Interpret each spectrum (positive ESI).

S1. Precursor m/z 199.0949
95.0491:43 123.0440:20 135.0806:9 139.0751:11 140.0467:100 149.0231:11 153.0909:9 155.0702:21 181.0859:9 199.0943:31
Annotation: Low-mass fragments fit 155.0702 C8H11O3+, 153.0909 C9H13O2+, 135.0806 C9H11O+, 123.0440 C7H7O2+, 95.0491 C6H7O+. It comes off at 0.7 min.

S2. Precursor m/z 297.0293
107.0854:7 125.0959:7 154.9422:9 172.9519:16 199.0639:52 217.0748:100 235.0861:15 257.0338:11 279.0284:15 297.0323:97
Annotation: No confident match or formula. It comes off at 0.7 min.

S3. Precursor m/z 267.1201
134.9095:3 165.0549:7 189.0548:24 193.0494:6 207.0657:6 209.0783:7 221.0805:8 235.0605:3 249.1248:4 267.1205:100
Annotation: Ion formula probably C12H20NaO5+. This scan alone may not settle the call. It comes off at 0.7 min.

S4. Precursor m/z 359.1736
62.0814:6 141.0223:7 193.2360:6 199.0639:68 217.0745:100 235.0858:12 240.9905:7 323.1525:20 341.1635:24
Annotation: Mass differences fit H2O to 341.1635, 2 H2O to 323.1525. It comes off at 0.7 min.

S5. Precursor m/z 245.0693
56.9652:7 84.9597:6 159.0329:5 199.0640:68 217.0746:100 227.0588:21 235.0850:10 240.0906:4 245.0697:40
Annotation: Likely metal adduct ion. It comes off at 0.7 min.

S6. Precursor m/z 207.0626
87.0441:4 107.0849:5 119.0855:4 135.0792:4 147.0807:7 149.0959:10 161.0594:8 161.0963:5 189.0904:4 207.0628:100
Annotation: Ion formula probably C9H12NaO4+. Another ion of the same compound would help confirm this. It comes off at 0.8 min.

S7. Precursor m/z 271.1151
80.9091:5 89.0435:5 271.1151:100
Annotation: Ion formula probably C11H20NaO6+. This scan alone may not settle the call. It comes off at 0.8 min.

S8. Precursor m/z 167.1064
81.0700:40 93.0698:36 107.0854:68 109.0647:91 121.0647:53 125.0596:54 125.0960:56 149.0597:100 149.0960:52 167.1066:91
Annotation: C10H15O2+; most likely C10H14O2 as [M+H]+. No structure assigned. It comes off at 0.9 min.
Peak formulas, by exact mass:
- 81.0700 C6H9+ loss of C4H6O2
- 93.0698 C7H9+ loss of C3H6O2
- 107.0854 C8H11+ loss of C2H4O2
- 109.0647 C7H9O+ loss of C3H6O
- 121.0647 C8H9O+ loss of C2H6O
- 125.0596 C7H9O2+ loss of C3H6
- 125.0960 C8H13O+ loss of C2H2O
- 149.0960 C10H13O+ loss of H2O
- 167.1066 C10H15O2+ precursor

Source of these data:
Source: Homo sapiens
Mass spectrometer: Q Exactive
Run details: method: C18 reverse phase, positive ESI, Q Exactive; treatment: bacteriophage therapy with antibiotics; material: nasal cavity swab; extract: ethanol-water (1:1); clinical group: Staphylococcus aureus device infection; time: day 11
Title: Bacteriophage
